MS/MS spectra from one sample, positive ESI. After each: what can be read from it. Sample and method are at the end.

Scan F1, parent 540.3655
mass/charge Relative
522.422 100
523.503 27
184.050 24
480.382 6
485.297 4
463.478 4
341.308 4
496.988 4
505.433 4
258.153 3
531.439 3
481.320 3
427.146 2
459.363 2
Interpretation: The ion is C26H55NO8P+. A better scan would help confirm this. Some main peaks are unassigned, so the spectrum may be mixed. RT 1227 s.

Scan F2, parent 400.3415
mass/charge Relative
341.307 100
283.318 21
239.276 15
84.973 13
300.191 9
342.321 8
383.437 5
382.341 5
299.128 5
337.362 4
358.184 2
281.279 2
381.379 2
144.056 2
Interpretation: Tentative composition C23H46NO4+. RT 1286 s.

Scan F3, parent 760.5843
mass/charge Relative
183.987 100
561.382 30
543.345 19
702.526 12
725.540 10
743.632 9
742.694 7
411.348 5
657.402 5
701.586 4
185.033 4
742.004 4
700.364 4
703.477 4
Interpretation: Tentative composition C42H83NO8P+. A better scan would help confirm this. RT 1078 s.

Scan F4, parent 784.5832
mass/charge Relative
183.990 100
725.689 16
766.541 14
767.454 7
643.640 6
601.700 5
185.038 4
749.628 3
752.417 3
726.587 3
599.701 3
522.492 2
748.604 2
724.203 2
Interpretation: Tentative composition C44H83NO8P+. RT 1556 s.

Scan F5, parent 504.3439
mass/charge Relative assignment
504.344 100 C26H51NO6P+ precursor
445.271 27 C23H42O6P+
163.015 27 C5H8O4P+
125.000 16 C2H6O4P+
181.026 9 C5H10O5P+
184.073 7 C5H15NO4P+
309.278 3 C20H37O2+
95.085 2 C7H11+
265.252 2 C18H33O+
166.062 2 C5H13NO3P+
135.117 2 C10H15+
109.101 2 C8H13+
121.101 2 C9H13+
97.101 1 C7H13+
Interpretation: Probably LPC O-18:3, C26H50NO6P, as [M+H]+. RT 1198 s.

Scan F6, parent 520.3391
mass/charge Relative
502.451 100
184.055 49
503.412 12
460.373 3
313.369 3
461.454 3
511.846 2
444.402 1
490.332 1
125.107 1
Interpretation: The ion is C26H51NO7P+. A better scan would help confirm this. Some main peaks are unassigned, so the spectrum may be mixed. RT 1120 s.

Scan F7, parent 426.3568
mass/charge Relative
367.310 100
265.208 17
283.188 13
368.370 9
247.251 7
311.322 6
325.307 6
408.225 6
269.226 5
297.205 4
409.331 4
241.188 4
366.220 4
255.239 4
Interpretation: The ion is C25H48NO4+. A better scan would help confirm this. RT 1420 s.

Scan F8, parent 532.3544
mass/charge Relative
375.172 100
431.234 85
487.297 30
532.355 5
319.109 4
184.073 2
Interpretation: Mass differences fit C2H7N to 487.297. Tentative formulas, best first: C31H51NO4P+ 0.17. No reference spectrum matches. RT 923 s.

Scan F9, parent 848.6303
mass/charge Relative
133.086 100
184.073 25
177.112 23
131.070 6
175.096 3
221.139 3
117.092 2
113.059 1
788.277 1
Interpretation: Small ions: 133.086 C6H13O3+, 131.070 C6H11O3+. Possible markers: 133.086 (polyethylene glycol unit). No formula scored well. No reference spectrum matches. RT 1203 s.

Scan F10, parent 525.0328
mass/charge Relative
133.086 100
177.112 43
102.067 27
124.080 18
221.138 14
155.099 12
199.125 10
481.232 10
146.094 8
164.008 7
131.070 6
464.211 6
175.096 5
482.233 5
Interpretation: Small ions: 133.086 C6H13O3+, 131.070 C6H11O3+. Possible markers: 133.086 (polyethylene glycol unit). No formula scored well. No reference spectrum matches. RT 940 s.

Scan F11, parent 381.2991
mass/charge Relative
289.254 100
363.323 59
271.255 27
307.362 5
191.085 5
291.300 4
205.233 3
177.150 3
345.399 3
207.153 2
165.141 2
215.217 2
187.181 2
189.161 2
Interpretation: The ion is C23H41O4+. A better scan would help confirm this. RT 1392 s.

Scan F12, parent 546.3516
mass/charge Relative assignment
146.982 100 C2H5NaO4P+
341.305 83 C21H41O3+
487.279 24 C23H45NaO7P+
285.279 5 C18H37O2+
184.073 4
104.107 3
95.085 2
267.268 2
97.101 2
123.117 2
109.101 2
363.288 2
266.285 1
Interpretation: Probably LPC 18:0, C26H54NO7P, as [M+Na]+. RT 1385 s.

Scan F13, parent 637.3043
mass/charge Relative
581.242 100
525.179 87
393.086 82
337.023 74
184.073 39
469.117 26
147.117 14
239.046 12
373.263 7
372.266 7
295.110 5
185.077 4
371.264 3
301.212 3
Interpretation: Mass differences fit C4H8 to 581.242. Small ions: 147.117 C11H15+. No formula scored well. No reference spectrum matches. RT 1514 s.

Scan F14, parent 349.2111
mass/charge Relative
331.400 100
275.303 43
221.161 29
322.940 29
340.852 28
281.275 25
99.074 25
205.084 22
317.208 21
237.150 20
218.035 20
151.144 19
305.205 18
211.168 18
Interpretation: Tentative composition C19H29N2O4+. Some main peaks are unassigned, so the spectrum may be mixed. RT 1357 s.

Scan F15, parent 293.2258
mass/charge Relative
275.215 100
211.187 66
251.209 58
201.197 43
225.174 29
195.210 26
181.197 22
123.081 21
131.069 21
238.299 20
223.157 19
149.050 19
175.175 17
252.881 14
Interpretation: Mass differences fit H2O to 275.215. No formula scored well. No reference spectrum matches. RT 1260 s.

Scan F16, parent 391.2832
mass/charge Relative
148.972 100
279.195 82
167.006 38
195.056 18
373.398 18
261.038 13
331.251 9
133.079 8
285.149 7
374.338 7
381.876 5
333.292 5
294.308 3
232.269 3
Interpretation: Tentative composition C24H39O4+. Some main peaks are unassigned, so the spectrum may be mixed. RT 1472 s.

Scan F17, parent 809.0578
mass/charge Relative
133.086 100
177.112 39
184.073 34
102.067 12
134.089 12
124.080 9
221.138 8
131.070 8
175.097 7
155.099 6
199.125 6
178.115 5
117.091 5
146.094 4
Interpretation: Small ions: 133.086 C6H13O3+, 131.070 C6H11O3+, 117.091 C6H13O2+. Possible markers: 133.086 (polyethylene glycol unit). No formula scored well. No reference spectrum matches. RT 1051 s.

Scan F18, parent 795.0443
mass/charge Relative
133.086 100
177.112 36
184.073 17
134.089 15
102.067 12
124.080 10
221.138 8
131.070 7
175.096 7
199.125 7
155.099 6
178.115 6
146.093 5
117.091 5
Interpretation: Small ions: 133.086 C6H13O3+, 131.070 C6H11O3+, 117.091 C6H13O2+. Possible markers: 133.086 (polyethylene glycol unit). No formula scored well. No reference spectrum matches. RT 826 s.

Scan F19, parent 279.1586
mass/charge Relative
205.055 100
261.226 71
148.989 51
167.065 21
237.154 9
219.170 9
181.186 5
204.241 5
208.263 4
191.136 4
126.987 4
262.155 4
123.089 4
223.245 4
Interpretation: The ion is C16H23O4+. A better scan would help confirm this. Some main peaks are unassigned, so the spectrum may be mixed. RT 1261 s.

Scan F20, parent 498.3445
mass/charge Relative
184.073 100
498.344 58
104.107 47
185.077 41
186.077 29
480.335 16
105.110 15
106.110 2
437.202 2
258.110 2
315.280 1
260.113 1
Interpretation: The ion is C24H51NO7P+. Class: Glycerophospholipids. What was isolated is the M+2 isotope of that ion. RT 1197 s.

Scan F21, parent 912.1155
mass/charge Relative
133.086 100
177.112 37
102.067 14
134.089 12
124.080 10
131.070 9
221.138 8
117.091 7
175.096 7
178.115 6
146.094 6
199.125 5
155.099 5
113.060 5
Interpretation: Small ions: 133.086 C6H13O3+, 131.070 C6H11O3+. Possible markers: 133.086 (polyethylene glycol unit). No formula scored well. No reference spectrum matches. RT 897 s.

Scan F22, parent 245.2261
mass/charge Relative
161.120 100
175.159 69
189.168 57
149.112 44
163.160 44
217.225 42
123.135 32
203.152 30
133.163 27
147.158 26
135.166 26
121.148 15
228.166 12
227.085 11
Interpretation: Tentative composition C18H29+. A better scan would help confirm this. Some main peaks are unassigned, so the spectrum may be mixed. RT 1302 s.

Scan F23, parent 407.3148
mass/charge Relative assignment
315.268 100 C22H35O+
407.316 98 C25H43O4+ precursor
333.279 23 C22H37O2+
203.179 19 C15H23+
297.258 18 C22H33+
121.101 15 C9H13+
217.195 14 C16H25+
205.195 9 C15H25+
135.117 9 C10H15+
389.305 8 C25H41O3+
189.164 7 C14H21+
191.179 7 C14H23+
133.101 7 C10H13+
177.164 6 C13H21+
Interpretation: Ion C25H43O4+, likely [M+H]+ of C25H42O4; structure open. RT 1482 s.

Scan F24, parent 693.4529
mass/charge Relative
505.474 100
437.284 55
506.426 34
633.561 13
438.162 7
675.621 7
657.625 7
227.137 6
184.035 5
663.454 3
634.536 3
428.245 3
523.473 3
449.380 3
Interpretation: The ion is C37H66NaO10+. A better scan would help confirm this. RT 1546 s.

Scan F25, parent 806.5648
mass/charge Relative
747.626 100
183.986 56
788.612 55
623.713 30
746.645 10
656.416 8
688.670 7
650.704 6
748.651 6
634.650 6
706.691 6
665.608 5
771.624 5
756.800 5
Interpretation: Tentative composition C44H82NNaO8P+. This ion alone may not settle the call. Some main peaks are unassigned, so the spectrum may be mixed. RT 1674 s.

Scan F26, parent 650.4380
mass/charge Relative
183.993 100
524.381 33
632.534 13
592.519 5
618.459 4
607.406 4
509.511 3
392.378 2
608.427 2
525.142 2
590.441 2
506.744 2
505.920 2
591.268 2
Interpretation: Tentative formulas, best first: C33H65NO9P+ 0.45. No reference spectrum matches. RT 1499 s.

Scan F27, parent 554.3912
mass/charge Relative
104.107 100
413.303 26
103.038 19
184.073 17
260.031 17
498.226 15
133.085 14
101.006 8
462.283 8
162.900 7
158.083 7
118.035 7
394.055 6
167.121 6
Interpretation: Small ions: 104.107 C5H14NO+, 103.038 C4H7O3+. Possible markers: 104.107 (choline). No formula scored well. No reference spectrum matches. RT 1136 s.

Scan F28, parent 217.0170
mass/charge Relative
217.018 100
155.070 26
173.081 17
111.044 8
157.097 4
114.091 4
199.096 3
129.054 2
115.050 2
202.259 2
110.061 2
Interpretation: No formula scored well. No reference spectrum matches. RT 1541 s.

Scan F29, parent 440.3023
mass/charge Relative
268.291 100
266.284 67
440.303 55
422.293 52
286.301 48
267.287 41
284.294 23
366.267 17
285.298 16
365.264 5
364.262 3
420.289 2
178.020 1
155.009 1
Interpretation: Tentative composition C21H45NO6P+. What was isolated is the M+2 isotope of that ion. RT 1300 s.

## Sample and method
Organism: Papio anubis
Mass spectrometer: LTQ Orbitrap Velos (Thermo Scientific)
Study design: Study of how moderate maternal nutrient restriction causing intrauterine growth restriction affects fetal baboon cardiac tissue. Lipidomics of fetal heart tissue was done, with fetuses from control-fed or 70% diet-restricted mothers.
This injection: material: fetal cardiac tissue
Title: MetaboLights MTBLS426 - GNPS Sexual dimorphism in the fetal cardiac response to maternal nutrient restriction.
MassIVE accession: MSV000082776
